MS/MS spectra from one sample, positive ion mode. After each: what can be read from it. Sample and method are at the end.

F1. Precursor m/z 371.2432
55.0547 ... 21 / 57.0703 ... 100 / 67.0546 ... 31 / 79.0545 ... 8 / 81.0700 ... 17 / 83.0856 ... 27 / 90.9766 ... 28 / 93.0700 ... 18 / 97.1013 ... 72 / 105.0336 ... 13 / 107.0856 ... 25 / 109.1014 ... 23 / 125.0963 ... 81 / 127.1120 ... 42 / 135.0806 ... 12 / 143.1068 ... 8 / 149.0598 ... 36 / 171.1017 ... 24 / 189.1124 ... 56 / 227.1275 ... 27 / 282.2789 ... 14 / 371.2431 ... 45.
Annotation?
Ion formula probably C20H35O6+. Eluted at 306 s.
Peak assignments: 55.0547: C4H7+ | 57.0703: C4H9+ | 67.0546: C5H7+ | 79.0545: C6H7+ | 81.0700: C6H9+ | 83.0856: C6H11+ | 93.0700: C7H9+ | 97.1013: C7H13+ | 105.0336: C7H5O+ | 107.0856: C8H11+ | 109.1014: C8H13+ | 125.0963: C8H13O+ | 127.1120: C8H15O+ | 135.0806: C9H11O+ | 143.1068: C8H15O2+ | 149.0598: C9H9O2+ | 171.1017: C9H15O3+ | 189.1124: C9H17O4+ | 227.1275: C12H19O4+ | 371.2431: precursor

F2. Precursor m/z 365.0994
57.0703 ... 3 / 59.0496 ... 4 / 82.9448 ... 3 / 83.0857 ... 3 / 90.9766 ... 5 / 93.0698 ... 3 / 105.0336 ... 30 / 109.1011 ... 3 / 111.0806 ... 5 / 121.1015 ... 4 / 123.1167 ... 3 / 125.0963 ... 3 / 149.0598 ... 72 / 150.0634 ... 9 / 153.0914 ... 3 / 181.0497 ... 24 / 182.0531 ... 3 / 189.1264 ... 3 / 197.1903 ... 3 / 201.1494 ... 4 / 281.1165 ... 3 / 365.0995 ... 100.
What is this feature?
Ion formula probably C19H18NaO6+. Eluted at 287 s.
Ranked candidates for C19H18O6 [M+Na]+: 2-[2-(2-oxo-2-phenylacetyl)oxyethoxy]ethyl benzoate, O=C(OCCOCCOC(=O)c1ccccc1)C(=O)c1ccccc1 (17%) | other (83%)
Peak assignments: 57.0703: C4H9+ | 59.0496: C3H7O+ | 83.0857: C6H11+ | 93.0698: C7H9+ | 105.0336: C7H5O+ | 109.1011: C8H13+ | 111.0806: C7H11O+ | 121.1015: C9H13+ | 125.0963: C8H13O+ | 149.0598: C9H9O2+ | 181.0497: C9H9O4+ | 281.1165: C18H17O3+ | 365.0995: precursor

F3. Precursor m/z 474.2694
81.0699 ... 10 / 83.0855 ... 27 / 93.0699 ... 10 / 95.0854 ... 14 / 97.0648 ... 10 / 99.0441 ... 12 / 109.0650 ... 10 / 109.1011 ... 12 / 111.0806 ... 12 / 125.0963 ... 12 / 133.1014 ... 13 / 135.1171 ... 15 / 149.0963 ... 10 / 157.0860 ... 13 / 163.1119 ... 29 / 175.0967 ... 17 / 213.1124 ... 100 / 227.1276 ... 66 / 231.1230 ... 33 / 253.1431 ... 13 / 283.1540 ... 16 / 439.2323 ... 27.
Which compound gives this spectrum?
Ion formula probably C23H40NO9+. Eluted at 253 s.
Peak assignments: 81.0699: C6H9+ | 83.0855: C6H11+ | 93.0699: C7H9+ | 95.0854: C7H11+ | 97.0648: C6H9O+ | 99.0441: C5H7O2+ | 109.0650: C7H9O+ | 109.1011: C8H13+ | 111.0806: C7H11O+ | 125.0963: C8H13O+ | 133.1014: C10H13+ | 135.1171: C10H15+ | 149.0963: C10H13O+ | 157.0860: C8H13O3+ | 163.1119: C11H15O+ | 175.0967: C8H15O4+ | 213.1124: C11H17O4+ | 227.1276: C12H19O4+ | 231.1230: C11H19O5+ | 253.1431: C14H21O4+ | 283.1540: C15H23O5+ | 439.2323: C23H35O8+

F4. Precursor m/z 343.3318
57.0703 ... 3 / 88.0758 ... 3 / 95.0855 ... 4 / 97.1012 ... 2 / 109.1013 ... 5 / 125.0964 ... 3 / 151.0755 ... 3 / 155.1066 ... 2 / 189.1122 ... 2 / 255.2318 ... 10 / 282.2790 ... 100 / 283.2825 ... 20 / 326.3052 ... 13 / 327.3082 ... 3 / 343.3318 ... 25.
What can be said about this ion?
Likely formula C20H42N2O2 ([M+H]+, ion C20H43N2O2+). Eluted at 296 s.
Ranked candidates for C20H42N2O2 [M+H]+: N-[2-(2-hydroxyethylamino)ethyl]hexadecanamide, CCCCCCCCCCCCCCCC(=O)NCCNCCO (30%) | CCCCCCCCCCCCCCCC(=O)N(CCN)CCO (in silico) (9%) | other (61%)
Peak assignments: 109.1013: C8H13+ | 255.2318: C16H31O2+ | 282.2790: C18H36NO+ | 326.3052: C20H40NO2+ | 343.3318: precursor

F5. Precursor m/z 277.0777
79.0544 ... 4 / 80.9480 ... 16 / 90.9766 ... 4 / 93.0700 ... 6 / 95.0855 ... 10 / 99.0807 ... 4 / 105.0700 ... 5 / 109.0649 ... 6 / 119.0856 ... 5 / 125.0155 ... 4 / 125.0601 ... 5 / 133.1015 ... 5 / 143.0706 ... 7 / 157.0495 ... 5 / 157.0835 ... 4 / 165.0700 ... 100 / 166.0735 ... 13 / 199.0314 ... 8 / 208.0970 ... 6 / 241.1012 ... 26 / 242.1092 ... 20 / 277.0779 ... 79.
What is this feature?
[M+H-H2O]+ of C19H15ClO; best candidate, uncertain: (2-Chlorophenyl)diphenylmethanol, OC(c1ccccc1)(c1ccccc1)c1ccccc1Cl. Class: Triphenyl compounds. Eluted at 237 s.
Ranked candidates for C19H15ClO [M+H-H2O]+: (2-Chlorophenyl)diphenylmethanol, OC(c1ccccc1)(c1ccccc1)c1ccccc1Cl (62%) | (4-chlorophenyl)-diphenylmethanol, OC(c1ccccc1)(c1ccccc1)c1ccc(Cl)cc1 (3%) | other (35%)
Peak assignments: 79.0544: C6H7+ | 93.0700: C7H9+ | 105.0700: C8H9+ | 165.0700: C13H9+ | 199.0314: C13H8Cl+ | 241.1012: C19H13+ | 242.1092: C19H14+• | 277.0779: precursor

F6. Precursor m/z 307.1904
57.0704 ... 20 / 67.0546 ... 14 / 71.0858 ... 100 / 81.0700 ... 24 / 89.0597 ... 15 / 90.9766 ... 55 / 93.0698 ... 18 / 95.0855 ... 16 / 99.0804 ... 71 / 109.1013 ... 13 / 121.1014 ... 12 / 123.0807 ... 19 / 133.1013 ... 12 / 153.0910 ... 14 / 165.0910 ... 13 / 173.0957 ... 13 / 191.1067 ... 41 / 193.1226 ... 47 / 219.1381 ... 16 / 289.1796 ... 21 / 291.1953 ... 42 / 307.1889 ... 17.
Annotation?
The ion is C18H27O4+. A better scan would help confirm this. Eluted at 308 s.
Peak assignments: 57.0704: C4H9+ | 67.0546: C5H7+ | 71.0858: C5H11+ | 81.0700: C6H9+ | 93.0698: C7H9+ | 95.0855: C7H11+ | 99.0804: C6H11O+ | 109.1013: C8H13+ | 121.1014: C9H13+ | 123.0807: C8H11O+ | 133.1013: C10H13+ | 153.0910: C9H13O2+ | 165.0910: C10H13O2+ | 173.0957: C12H13O+ | 191.1067: C12H15O2+ | 193.1226: C12H17O2+ | 219.1381: C14H19O2+ | 289.1796: C18H25O3+ | 307.1889: precursor

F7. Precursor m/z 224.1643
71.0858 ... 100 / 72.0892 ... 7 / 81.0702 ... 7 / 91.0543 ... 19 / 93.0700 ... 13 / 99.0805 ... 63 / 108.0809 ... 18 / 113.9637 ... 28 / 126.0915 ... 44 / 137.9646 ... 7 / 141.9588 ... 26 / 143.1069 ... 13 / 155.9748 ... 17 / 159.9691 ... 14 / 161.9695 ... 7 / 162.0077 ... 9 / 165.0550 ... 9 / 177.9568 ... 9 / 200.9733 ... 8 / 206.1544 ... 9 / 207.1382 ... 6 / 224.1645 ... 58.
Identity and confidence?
Likely formula C13H21NO2 ([M+H]+, ion C13H22NO2+). Eluted at 269 s.
Peak assignments: 71.0858: C5H11+ | 81.0702: C6H9+ | 91.0543: C7H7+ | 93.0700: C7H9+ | 99.0805: C6H11O+ | 108.0809: C7H10N+ | 126.0915: C7H12NO+ | 143.1069: C8H15O2+ | 206.1544: C13H20NO+ | 207.1382: C13H19O2+ | 224.1645: precursor

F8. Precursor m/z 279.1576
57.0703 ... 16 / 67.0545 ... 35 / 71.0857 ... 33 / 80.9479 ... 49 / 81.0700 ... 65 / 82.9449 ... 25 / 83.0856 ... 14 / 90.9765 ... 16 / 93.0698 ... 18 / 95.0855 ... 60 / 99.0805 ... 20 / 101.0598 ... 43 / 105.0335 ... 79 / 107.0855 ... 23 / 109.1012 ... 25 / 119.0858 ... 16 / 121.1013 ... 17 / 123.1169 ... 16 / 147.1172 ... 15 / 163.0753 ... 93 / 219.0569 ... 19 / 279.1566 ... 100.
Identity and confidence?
Ion formula probably C14H24NaO4+. This ion alone may not settle the call. Eluted at 279 s.
Peak assignments: 57.0703: C4H9+ | 67.0545: C5H7+ | 71.0857: C5H11+ | 81.0700: C6H9+ | 83.0856: C6H11+ | 93.0698: C7H9+ | 95.0855: C7H11+ | 99.0805: C6H11O+ | 101.0598: C5H9O2+ | 105.0335: C7H5O+ | 107.0855: C8H11+ | 109.1012: C8H13+ | 119.0858: C9H11+ | 121.1013: C9H13+ | 123.1169: C9H15+ | 147.1172: C11H15+ | 279.1566: precursor

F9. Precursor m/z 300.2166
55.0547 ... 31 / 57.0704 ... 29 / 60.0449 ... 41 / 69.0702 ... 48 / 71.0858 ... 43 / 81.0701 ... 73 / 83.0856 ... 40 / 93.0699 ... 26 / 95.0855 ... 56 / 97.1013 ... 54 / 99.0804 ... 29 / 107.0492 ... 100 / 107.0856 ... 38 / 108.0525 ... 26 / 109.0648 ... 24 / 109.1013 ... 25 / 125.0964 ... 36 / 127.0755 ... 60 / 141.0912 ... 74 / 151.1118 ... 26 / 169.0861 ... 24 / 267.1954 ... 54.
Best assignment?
Ion formula probably C16H30NO4+. Eluted at 277 s.
Peak assignments: 55.0547: C4H7+ | 57.0704: C4H9+ | 60.0449: C2H6NO+ | 69.0702: C5H9+ | 71.0858: C5H11+ | 81.0701: C6H9+ | 83.0856: C6H11+ | 93.0699: C7H9+ | 95.0855: C7H11+ | 97.1013: C7H13+ | 99.0804: C6H11O+ | 107.0492: C7H7O+ | 107.0856: C8H11+ | 109.0648: C7H9O+ | 109.1013: C8H13+ | 125.0964: C8H13O+ | 127.0755: C7H11O2+ | 141.0912: C8H13O2+ | 151.1118: C10H15O+ | 169.0861: C9H13O3+

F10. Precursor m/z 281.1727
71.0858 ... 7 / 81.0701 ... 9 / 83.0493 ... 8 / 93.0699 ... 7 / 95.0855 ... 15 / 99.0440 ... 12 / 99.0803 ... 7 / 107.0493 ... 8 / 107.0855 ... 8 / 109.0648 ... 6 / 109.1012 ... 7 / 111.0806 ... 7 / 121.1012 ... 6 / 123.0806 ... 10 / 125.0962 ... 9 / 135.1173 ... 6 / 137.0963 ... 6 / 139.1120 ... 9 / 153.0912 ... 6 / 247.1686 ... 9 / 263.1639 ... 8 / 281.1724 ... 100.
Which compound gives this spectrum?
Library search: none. Ranked ion formulas (unconfirmed): C14H26NaO4+ (score 0.11, explains 90%). By mass alone: 139.1120 C9H15O+, 125.0962 C8H13O+, 111.0806 C7H11O+, 109.1012 C8H13+, 99.0803 C6H11O+, 99.0440 C5H7O2+, 95.0855 C7H11+, 83.0493 C5H7O+, 81.0701 C6H9+, 71.0858 C5H11+. Eluted at 254 s.

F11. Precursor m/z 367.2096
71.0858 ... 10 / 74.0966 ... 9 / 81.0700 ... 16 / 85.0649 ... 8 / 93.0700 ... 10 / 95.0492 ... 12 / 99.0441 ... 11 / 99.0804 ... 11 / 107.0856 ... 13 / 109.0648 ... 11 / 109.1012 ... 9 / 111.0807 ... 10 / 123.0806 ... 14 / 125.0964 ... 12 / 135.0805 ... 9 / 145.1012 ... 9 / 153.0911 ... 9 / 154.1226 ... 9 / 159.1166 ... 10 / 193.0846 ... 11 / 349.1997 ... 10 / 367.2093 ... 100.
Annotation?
Likely formula C18H32O6 ([M+Na]+, ion C18H32NaO6+). This ion alone may not settle the call. Eluted at 246 s.
Peak assignments: 71.0858: C5H11+ | 81.0700: C6H9+ | 85.0649: C5H9O+ | 93.0700: C7H9+ | 95.0492: C6H7O+ | 99.0441: C5H7O2+ | 99.0804: C6H11O+ | 107.0856: C8H11+ | 109.0648: C7H9O+ | 109.1012: C8H13+ | 111.0807: C7H11O+ | 123.0806: C8H11O+ | 125.0964: C8H13O+ | 135.0805: C9H11O+ | 145.1012: C11H13+ | 153.0911: C9H13O2+ | 159.1166: C12H15+ | 193.0846: C9H14NaO3+ | 349.1997: C18H30NaO5+ | 367.2093: precursor

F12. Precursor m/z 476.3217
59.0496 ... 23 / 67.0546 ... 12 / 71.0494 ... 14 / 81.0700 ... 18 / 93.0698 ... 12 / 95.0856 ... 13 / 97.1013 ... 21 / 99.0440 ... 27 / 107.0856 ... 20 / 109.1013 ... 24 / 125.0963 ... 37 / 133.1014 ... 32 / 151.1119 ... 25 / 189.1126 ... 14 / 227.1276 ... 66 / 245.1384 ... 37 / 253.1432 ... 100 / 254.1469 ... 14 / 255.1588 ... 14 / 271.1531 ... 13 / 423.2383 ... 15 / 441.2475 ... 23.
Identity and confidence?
Likely formula C24H42O8 ([M+NH4]+, ion C24H46NO8+). Eluted at 263 s.
Peak assignments: 59.0496: C3H7O+ | 67.0546: C5H7+ | 71.0494: C4H7O+ | 81.0700: C6H9+ | 93.0698: C7H9+ | 95.0856: C7H11+ | 97.1013: C7H13+ | 99.0440: C5H7O2+ | 107.0856: C8H11+ | 109.1013: C8H13+ | 125.0963: C8H13O+ | 133.1014: C10H13+ | 151.1119: C10H15O+ | 189.1126: C9H17O4+ | 227.1276: C12H19O4+ | 245.1384: C12H21O5+ | 253.1432: C14H21O4+ | 255.1588: C14H23O4+

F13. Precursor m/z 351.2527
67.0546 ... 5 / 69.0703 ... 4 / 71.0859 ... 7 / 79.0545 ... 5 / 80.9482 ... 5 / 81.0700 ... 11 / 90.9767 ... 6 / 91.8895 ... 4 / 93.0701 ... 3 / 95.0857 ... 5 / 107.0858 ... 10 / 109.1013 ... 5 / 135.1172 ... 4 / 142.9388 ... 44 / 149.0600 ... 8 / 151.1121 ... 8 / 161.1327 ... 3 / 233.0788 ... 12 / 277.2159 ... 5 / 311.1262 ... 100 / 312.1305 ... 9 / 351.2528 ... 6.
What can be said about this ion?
Ion formula probably C21H35O4+. Some main peaks are unassigned, so the spectrum may be mixed. Eluted at 314 s.

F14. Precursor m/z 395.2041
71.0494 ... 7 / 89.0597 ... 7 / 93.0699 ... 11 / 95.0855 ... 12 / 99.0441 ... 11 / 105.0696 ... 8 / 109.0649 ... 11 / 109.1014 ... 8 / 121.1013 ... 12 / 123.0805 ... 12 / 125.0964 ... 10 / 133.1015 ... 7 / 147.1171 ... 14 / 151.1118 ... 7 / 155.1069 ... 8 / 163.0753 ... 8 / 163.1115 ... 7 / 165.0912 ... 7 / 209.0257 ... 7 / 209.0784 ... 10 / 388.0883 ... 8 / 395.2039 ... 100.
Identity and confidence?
Ion formula probably C19H32NaO7+. This ion alone may not settle the call. Eluted at 276 s.
Peak assignments: 71.0494: C4H7O+ | 89.0597: C4H9O2+ | 93.0699: C7H9+ | 95.0855: C7H11+ | 99.0441: C5H7O2+ | 105.0696: C8H9+ | 109.0649: C7H9O+ | 109.1014: C8H13+ | 121.1013: C9H13+ | 123.0805: C8H11O+ | 125.0964: C8H13O+ | 133.1015: C10H13+ | 147.1171: C11H15+ | 151.1118: C10H15O+ | 155.1069: C9H15O2+ | 163.0753: C10H11O2+ | 163.1115: C11H15O+ | 165.0912: C10H13O2+ | 209.0784: C9H14NaO4+ | 395.2039: precursor

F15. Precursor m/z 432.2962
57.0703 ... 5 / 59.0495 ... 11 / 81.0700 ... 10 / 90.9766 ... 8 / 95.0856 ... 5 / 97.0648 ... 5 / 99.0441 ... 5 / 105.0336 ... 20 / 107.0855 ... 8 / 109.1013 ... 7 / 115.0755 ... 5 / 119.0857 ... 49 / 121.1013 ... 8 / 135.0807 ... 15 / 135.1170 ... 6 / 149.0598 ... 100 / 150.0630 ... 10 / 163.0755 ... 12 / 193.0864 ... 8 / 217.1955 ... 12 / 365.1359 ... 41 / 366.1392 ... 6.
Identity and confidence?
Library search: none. Formula: undetermined. By mass alone: 135.1170 C10H15+, 135.0807 C9H11O+, 121.1013 C9H13+, 119.0857 C9H11+, 115.0755 C6H11O2+, 109.1013 C8H13+, 107.0855 C8H11+, 99.0441 C5H7O2+, 95.0856 C7H11+, 81.0700 C6H9+, 59.0495 C3H7O+, 57.0703 C4H9+. Eluted at 325 s.

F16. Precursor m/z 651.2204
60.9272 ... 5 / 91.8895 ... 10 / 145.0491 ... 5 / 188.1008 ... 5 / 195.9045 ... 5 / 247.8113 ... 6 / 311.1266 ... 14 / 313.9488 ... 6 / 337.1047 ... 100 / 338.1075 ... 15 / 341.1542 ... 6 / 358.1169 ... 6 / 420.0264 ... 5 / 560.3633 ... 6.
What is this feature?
[2M+Na]+ of C18H18O5; best candidate, uncertain: Diethylene glycol dibenzoate, O=C(OCCOCCOC(=O)c1ccccc1)c1ccccc1. This ion alone may not settle the call. Eluted at 313 s.
Peak assignments: 145.0491: C6H9O4+ | 311.1266: C17H20NaO4+ | 337.1047: C18H18NaO5+ | 341.1542: C24H21O2+

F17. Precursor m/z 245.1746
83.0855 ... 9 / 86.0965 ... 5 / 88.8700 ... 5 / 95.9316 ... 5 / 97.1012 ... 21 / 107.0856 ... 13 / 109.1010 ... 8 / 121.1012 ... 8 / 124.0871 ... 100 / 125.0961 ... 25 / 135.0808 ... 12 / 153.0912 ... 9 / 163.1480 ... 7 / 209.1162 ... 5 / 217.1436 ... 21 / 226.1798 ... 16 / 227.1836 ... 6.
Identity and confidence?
Likely formula C13H24O4 ([M+H]+, ion C13H25O4+). Eluted at 315 s.

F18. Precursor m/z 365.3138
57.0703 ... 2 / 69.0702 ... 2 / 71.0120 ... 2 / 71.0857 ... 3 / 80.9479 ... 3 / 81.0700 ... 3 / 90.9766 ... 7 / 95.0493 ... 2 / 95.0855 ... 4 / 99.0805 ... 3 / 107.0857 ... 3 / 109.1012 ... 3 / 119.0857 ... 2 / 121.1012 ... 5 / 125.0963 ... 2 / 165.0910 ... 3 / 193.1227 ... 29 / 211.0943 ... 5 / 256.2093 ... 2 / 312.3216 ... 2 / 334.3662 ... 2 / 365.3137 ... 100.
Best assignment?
The ion is C20H42N2NaO2+. This ion alone may not settle the call. Eluted at 297 s.

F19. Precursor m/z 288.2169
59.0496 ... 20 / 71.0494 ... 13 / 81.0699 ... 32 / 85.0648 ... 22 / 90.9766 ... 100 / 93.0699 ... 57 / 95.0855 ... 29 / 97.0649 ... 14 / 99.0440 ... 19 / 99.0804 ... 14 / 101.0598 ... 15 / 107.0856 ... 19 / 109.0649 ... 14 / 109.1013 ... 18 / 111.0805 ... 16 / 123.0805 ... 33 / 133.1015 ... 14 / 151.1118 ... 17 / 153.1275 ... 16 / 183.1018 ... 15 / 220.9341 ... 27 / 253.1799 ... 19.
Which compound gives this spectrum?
Likely formula C15H26O4 ([M+NH4]+, ion C15H30NO4+). Eluted at 266 s.
Peak assignments: 59.0496: C3H7O+ | 71.0494: C4H7O+ | 81.0699: C6H9+ | 85.0648: C5H9O+ | 93.0699: C7H9+ | 95.0855: C7H11+ | 97.0649: C6H9O+ | 99.0440: C5H7O2+ | 99.0804: C6H11O+ | 101.0598: C5H9O2+ | 107.0856: C8H11+ | 109.0649: C7H9O+ | 109.1013: C8H13+ | 111.0805: C7H11O+ | 123.0805: C8H11O+ | 133.1015: C10H13+ | 151.1118: C10H15O+ | 153.1275: C10H17O+ | 253.1799: C15H25O3+

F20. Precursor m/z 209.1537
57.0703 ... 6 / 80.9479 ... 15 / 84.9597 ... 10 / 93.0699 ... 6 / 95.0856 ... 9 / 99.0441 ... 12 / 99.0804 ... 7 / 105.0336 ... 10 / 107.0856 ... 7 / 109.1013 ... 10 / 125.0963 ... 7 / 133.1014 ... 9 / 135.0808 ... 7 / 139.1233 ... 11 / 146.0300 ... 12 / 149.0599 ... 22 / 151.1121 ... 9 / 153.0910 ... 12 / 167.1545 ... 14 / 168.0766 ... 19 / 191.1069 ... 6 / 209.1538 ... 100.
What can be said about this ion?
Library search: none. Formula: undetermined. Neutral losses: C4H8 to 153.0910. By mass alone: 167.1545 C10H19N2+, 153.0910 C9H13O2+, 151.1121 C10H15O+, 139.1233 C8H15N2+, 135.0808 C9H11O+, 133.1014 C10H13+, 125.0963 C8H13O+, 109.1013 C8H13+, 107.0856 C8H11+, 99.0804 C6H11O+, 99.0441 C5H7O2+, 95.0856 C7H11+, 93.0699 C7H9+, 57.0703 C4H9+. Eluted at 284 s.

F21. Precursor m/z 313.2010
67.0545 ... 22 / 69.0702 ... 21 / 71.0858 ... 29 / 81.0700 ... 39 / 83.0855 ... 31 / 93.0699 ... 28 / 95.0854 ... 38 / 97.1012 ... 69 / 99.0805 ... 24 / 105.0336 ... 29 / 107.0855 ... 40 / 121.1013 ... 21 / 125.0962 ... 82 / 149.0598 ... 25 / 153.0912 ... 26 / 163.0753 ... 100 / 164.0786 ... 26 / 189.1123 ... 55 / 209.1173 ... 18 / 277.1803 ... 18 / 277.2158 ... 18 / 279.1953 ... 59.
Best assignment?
Ion formula probably C17H29O5+. Eluted at 264 s.
Peak assignments: 67.0545: C5H7+ | 69.0702: C5H9+ | 71.0858: C5H11+ | 81.0700: C6H9+ | 83.0855: C6H11+ | 93.0699: C7H9+ | 95.0854: C7H11+ | 97.1012: C7H13+ | 99.0805: C6H11O+ | 105.0336: C7H5O+ | 107.0855: C8H11+ | 121.1013: C9H13+ | 125.0962: C8H13O+ | 149.0598: C9H9O2+ | 153.0912: C9H13O2+ | 163.0753: C10H11O2+ | 189.1123: C9H17O4+ | 209.1173: C12H17O3+ | 277.1803: C17H25O3+

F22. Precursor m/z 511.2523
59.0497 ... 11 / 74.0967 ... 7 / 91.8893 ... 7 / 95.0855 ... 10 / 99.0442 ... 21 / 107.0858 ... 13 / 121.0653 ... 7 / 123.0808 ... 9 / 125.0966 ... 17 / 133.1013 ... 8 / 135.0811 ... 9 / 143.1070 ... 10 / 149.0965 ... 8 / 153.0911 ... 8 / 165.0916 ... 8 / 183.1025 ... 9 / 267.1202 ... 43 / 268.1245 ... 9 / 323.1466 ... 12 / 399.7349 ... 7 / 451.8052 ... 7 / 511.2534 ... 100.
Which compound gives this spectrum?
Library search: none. Formula: undetermined. By mass alone: 165.0916 C10H13O2+, 153.0911 C9H13O2+, 149.0965 C10H13O+, 143.1070 C8H15O2+, 133.1013 C10H13+, 125.0966 C8H13O+, 123.0808 C8H11O+, 121.0653 C8H9O+, 107.0858 C8H11+, 99.0442 C5H7O2+, 95.0855 C7H11+, 74.0967 C4H12N+. Eluted at 243 s.

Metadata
Source: Homo sapiens
Mass spectrometer: Q Exactive
Preparation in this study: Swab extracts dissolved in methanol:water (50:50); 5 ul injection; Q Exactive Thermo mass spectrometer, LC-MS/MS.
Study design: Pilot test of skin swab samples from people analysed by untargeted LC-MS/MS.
Extract: methanol:water (50:50)
Material: skin swab
Method: Q Exactive, LC-MS/MS
Dataset: CMI Loreal pilot swab samples test
Repository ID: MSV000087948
